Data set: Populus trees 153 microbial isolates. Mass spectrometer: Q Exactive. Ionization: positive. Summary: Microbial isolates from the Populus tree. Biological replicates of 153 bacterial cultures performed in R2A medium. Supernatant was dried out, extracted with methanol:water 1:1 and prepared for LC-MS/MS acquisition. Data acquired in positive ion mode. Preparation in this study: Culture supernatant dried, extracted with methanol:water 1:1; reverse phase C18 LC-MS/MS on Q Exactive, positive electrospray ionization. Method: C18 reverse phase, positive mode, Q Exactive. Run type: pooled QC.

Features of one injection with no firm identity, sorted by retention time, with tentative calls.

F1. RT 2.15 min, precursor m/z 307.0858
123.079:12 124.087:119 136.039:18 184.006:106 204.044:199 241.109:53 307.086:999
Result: [M+H]+ of C13H14N4O3S, probably Cc1cc(C)nc(NS(=O)(=O)c2ccc(NC=O)cc2)n1. Class: Benzene and substituted derivatives. Confidence 0.72.
Fragment ions: 307.086: C13H15N4O3S+ (precursor); 241.109: C13H13N4O+; 204.044: C6H10N3O3S+; 184.006: C7H6NO3S+; 136.039: C7H6NO2+; 124.087: C6H10N3+
Candidates for C13H14N4O3S [M+H]+, with the chance of each: Cc1cc(C)nc(NS(=O)(=O)c2ccc(NC=O)cc2)n1 0.72; not listed 0.28

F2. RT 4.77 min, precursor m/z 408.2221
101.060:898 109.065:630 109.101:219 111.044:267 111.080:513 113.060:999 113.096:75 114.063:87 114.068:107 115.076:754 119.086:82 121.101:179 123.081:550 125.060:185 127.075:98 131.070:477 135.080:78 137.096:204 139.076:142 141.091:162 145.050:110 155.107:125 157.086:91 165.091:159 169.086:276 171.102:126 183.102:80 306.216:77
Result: Ion C18H34NO9+, likely [M+NH4]+ of C18H30O9; structure open. Confidence 0.76.
Fragment ions: 183.102: C10H15O3+; 171.102: C9H15O3+; 169.086: C9H13O3+; 165.091: C10H13O2+; 157.086: C8H13O3+; 155.107: C9H15O2+; 145.050: C6H9O4+; 141.091: C8H13O2+; 139.076: C8H11O2+; 137.096: C9H13O+; 135.080: C9H11O+; 131.070: C6H11O3+; 127.075: C7H11O2+; 125.060: C7H9O2+; 121.101: C9H13+; 119.086: C9H11+; 115.076: C6H11O2+; 113.096: C7H13O+; 113.060: C6H9O2+; 111.080: C7H11O+; 111.044: C6H7O2+; 109.101: C8H13+; 109.065: C7H9O+; 101.060: C5H9O2+

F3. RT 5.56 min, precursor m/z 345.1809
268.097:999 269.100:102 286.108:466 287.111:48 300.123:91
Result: Best ion formula, uncertain: C19H25N2O4+. Confidence 0.77.
Fragment ions: 300.123: C17H18NO4+; 286.108: C16H16NO4+; 268.097: C16H14NO3+
Candidates for C19H21NO4 [M+NH4]+, with the chance of each: CCCOC(=O)c1cccc(N2C(=O)C3C4CCC(C4)C3C2=O)c1 0.12; CC(C)OC(=O)c1cccc(N2C(=O)C3C4CCC(C4)C3C2=O)c1 0.08; CC(C)OC(=O)c1cc2cc3c4c(c2oc1=O)CCCN4CCC3 0.04; not listed 0.76

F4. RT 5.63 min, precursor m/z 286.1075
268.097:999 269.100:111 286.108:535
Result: [M+H]+ of C16H15NO4, probably Coumarin 343, O=C(O)c1cc2cc3c4c(c2oc1=O)CCCN4CCC3. Confidence 0.81.
Fragment ions: 286.108: C16H16NO4+ (precursor); 268.097: C16H14NO3+
Candidates for C16H15NO4 [M+H]+, with the chance of each: Coumarin 343, O=C(O)c1cc2cc3c4c(c2oc1=O)CCCN4CCC3 0.81; not listed 0.19

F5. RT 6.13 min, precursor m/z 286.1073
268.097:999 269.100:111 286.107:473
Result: [M+H]+ of C16H15NO4, probably Coumarin 343, O=C(O)c1cc2cc3c4c(c2oc1=O)CCCN4CCC3. Class: Coumarins and derivatives. Confidence 0.81.
Fragment ions: 286.107: C16H16NO4+ (precursor); 268.097: C16H14NO3+
Candidates for C16H15NO4 [M+H]+, with the chance of each: Coumarin 343, O=C(O)c1cc2cc3c4c(c2oc1=O)CCCN4CCC3 0.81; not listed 0.19

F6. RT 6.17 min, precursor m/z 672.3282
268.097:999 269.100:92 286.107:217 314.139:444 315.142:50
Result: Formula candidates: C38H46N3O8+ (score 0.09, explains 100%).

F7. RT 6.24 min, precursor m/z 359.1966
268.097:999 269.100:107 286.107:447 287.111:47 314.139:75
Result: Best ion formula, uncertain: C20H27N2O4+. Much of the strong signal is not assigned to this ion.

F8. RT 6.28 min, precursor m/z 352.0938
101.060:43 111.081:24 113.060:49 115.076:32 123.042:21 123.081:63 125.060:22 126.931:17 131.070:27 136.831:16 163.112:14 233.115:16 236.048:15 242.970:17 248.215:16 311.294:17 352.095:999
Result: By mass alone: 163.112 C11H15O+, 131.070 C6H11O3+, 125.060 C7H9O2+, 115.076 C6H11O2+, 113.060 C6H9O2+, 111.081 C7H11O+, 101.060 C5H9O2+. Formula candidates: C13H19N3NaO5S+ (score 0.12, explains 74%).

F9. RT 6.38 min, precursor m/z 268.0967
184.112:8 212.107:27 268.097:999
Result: The ion is C16H14NO3+. Class: Coumarins and derivatives. Confidence 0.94.
Fragment ions: 268.097: C16H14NO3+ (precursor); 212.107: C14H14NO+; 184.112: C13H14N+
Candidates, with the chance of each: Coumarin 343, O=C(O)c1cc2cc3c4c(c2oc1=O)CCCN4CCC3 as [M+H-H2O]+ 0.30; Cc1cc(=O)oc2c1c(=O)n1c3c(cccc23)CCC1 as [M+H]+ 0.09; not listed 0.61

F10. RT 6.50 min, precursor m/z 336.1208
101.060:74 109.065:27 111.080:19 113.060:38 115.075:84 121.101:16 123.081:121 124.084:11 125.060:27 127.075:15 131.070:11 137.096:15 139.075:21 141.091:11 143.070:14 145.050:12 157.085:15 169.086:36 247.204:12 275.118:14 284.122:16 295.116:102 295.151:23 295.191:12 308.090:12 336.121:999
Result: [M+Na]+ of C18H19NO4, probably Coumarin 314, CCOC(=O)c1cc2cc3c4c(c2oc1=O)CCCN4CCC3. Another ion of the same compound would help confirm this. Confidence 0.89.
Fragment ions: 336.121: C18H19NNaO4+ (precursor); 308.090: C16H15NNaO4+; 169.086: C9H13O3+; 157.085: C8H13O3+; 145.050: C6H9O4+; 143.070: C7H11O3+; 141.091: C8H13O2+; 139.075: C8H11O2+; 137.096: C9H13O+; 131.070: C6H11O3+; 127.075: C7H11O2+; 125.060: C7H9O2+; 121.101: C9H13+; 115.075: C6H11O2+; 113.060: C6H9O2+; 111.080: C7H11O+; 109.065: C7H9O+; 101.060: C5H9O2+

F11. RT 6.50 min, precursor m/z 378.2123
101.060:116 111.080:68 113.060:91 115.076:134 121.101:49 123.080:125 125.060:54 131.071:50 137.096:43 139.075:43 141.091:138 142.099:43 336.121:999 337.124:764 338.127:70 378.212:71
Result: By mass alone: 141.091 C8H13O2+, 131.071 C6H11O3+, 125.060 C7H9O2+, 115.076 C6H11O2+, 113.060 C6H9O2+, 111.080 C7H11O+, 101.060 C5H9O2+.

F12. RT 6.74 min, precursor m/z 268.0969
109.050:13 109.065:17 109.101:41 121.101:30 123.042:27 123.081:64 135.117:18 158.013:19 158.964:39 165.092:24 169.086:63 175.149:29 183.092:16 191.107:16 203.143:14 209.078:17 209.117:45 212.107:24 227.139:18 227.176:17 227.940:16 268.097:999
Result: Best ion formula, uncertain: C16H14NO3+. A better scan would help confirm this.

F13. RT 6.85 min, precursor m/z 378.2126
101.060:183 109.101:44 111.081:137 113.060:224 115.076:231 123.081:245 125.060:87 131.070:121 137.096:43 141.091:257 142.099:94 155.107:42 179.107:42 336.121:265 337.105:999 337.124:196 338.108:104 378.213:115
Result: Best ion formula, uncertain: C17H32NO8+. Another ion of the same compound would help confirm this. Much of the strong signal is not assigned to this ion.

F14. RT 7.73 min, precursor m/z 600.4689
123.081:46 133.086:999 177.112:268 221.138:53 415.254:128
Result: Likely Polidocanol, CCCCCCCCCCCCOCCOCCOCCOCCOCCOCCOCCOCCOCCO or a close isomer (C30H62O10, [M+NH4]+). Class: Organooxygen compounds. Confidence 0.76.
Fragment ions: 415.254: C18H39O10+; 221.138: C10H21O5+; 177.112: C8H17O4+; 133.086: C6H13O3+
Candidates for C30H62O10 [M+NH4]+, with the chance of each: Polidocanol, CCCCCCCCCCCCOCCOCCOCCOCCOCCOCCOCCOCCOCCO 0.76; not listed 0.24

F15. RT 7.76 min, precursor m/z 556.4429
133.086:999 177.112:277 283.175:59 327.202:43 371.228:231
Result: [M+NH4]+ of C28H58O9; a weak lead is Octaethylene glycol monododecyl ether, CCCCCCCCCCCCOCCOCCOCCOCCOCCOCCOCCOCCO or something close to it. Class: Organooxygen compounds. Confidence 0.68.
Fragment ions: 371.228: C16H35O9+; 327.202: C14H31O8+; 283.175: C12H27O7+; 177.112: C8H17O4+; 133.086: C6H13O3+
Candidates for C28H58O9 [M+NH4]+, with the chance of each: Octaethylene glycol monododecyl ether, CCCCCCCCCCCCOCCOCCOCCOCCOCCOCCOCCOCCO 0.68; not listed 0.32

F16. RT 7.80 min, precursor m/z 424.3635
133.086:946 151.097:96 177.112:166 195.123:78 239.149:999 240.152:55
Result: Likely Laureth-5, CCCCCCCCCCCCOCCOCCOCCOCCOCCO or a close isomer (C22H46O6, [M+NH4]+). Class: Organooxygen compounds. Confidence 0.79.
Fragment ions: 239.149: C10H23O6+; 195.123: C8H19O5+; 151.097: C6H15O4+
Candidates for C22H46O6 [M+NH4]+, with the chance of each: Laureth-5, CCCCCCCCCCCCOCCOCCOCCOCCOCCO 0.44; CCCCCCCCCCC(C)OCCOCCOCCOCCOCCO 0.17; CCCCCCCCCC(CC)OCCOCCOCCOCCOCCO 0.04; CCCCCCCC(CCCC)OCCOCCOCCOCCOCCO 0.03; not listed 0.32

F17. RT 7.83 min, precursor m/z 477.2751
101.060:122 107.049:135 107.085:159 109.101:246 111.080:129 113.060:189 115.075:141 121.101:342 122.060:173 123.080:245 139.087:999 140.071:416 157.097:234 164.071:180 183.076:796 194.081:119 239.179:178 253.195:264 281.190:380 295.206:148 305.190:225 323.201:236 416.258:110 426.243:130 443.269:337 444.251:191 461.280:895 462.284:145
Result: Best ion formula, uncertain: C29H37N2O4+. Confidence 0.85.
Fragment ions: 416.258: C28H34NO2+; 323.201: C22H27O2+; 305.190: C22H25O+; 295.206: C21H27O+; 281.190: C20H25O+; 253.195: C19H25+; 239.179: C18H23+; 194.081: C10H12NO3+; 183.076: C8H11N2O3+; 164.071: C9H10NO2+; 157.097: C7H13N2O2+; 140.071: C7H10NO2+; 139.087: C7H11N2O+; 122.060: C7H8NO+; 121.101: C9H13+; 115.075: C6H11O2+; 113.060: C6H9O2+; 111.080: C7H11O+; 109.101: C8H13+; 107.085: C8H11+; 107.049: C7H7O+; 101.060: C5H9O2+

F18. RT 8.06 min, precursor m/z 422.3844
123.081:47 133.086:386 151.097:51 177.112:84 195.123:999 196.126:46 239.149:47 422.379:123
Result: Ion C23H52NO5+, likely [M+NH4]+ of C23H48O5; structure open. Class: Organooxygen compounds. Confidence 0.85.
Fragment ions: 195.123: C8H19O5+; 151.097: C6H15O4+
Candidates for C23H48O5 [M+NH4]+, with the chance of each: 2-[2-[2-(2-pentadecoxyethoxy)ethoxy]ethoxy]ethanol, CCCCCCCCCCCCCCCOCCOCCOCCOCCO 0.48; not listed 0.52

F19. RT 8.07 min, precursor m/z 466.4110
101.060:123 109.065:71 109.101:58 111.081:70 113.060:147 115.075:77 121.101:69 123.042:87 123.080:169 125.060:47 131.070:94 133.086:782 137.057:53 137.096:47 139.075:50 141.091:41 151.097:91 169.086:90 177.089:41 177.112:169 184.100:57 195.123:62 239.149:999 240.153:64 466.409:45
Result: Best ion formula, uncertain: C25H56NO6+. Confidence 0.57.
Fragment ions: 466.409: C25H56NO6+ (precursor); 239.149: C10H23O6+; 195.123: C8H19O5+; 169.086: C9H13O3+; 151.097: C6H15O4+; 141.091: C8H13O2+; 139.075: C8H11O2+; 137.096: C9H13O+; 131.070: C6H11O3+; 125.060: C7H9O2+; 121.101: C9H13+; 115.075: C6H11O2+; 113.060: C6H9O2+; 111.081: C7H11O+; 109.101: C8H13+; 109.065: C7H9O+; 101.060: C5H9O2+
Candidates for C25H52O6 [M+NH4]+, with the chance of each: CCCCCCCCCCCCCCCOCCOCCOCCOCCOCCO 0.22; CCCCCCCCCCCCCC(C)OCCOCCOCCOCCOCCO (in silico) 0.03; not listed 0.75
